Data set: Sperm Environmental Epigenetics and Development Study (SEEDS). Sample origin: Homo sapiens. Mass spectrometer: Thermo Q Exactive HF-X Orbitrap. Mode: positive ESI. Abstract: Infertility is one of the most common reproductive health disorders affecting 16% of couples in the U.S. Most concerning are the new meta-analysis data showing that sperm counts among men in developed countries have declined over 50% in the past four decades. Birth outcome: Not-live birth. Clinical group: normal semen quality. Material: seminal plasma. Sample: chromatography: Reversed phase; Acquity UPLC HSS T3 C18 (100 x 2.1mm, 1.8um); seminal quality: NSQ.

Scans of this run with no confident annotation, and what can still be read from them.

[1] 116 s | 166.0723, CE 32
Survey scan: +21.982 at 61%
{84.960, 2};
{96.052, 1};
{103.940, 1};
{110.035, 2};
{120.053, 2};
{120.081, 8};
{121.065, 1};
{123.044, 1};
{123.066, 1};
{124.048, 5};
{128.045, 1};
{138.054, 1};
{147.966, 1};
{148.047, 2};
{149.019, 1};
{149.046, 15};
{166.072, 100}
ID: The ion is C6H8N5O+. Possibly formed in the source.

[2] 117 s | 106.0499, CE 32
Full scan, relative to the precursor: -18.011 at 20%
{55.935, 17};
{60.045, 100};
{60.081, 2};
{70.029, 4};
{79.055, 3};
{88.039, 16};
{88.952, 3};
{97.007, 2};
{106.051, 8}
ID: Likely SERINE, NC(CO)C(=O)O (C3H7NO3, [M+H]+).
Candidates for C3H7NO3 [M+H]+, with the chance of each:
- SERINE, NC(CO)C(=O)O 0.85
- something else 0.15
Peak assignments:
- 106.051 C3H8NO3+ (precursor)
- 88.039 C3H6NO2+ (loss of H2O)
- 70.029 C3H4NO+ (loss of 2 H2O)
- 60.045 C2H6NO+ (loss of CH2O2)

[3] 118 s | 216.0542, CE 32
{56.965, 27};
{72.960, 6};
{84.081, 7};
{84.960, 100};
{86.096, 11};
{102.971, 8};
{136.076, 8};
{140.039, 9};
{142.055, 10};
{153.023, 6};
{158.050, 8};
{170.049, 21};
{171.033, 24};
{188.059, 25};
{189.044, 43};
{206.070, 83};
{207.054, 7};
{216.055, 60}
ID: Probably not a sample metabolite as such: calcium adduct ion, CaC7H14NO4+.
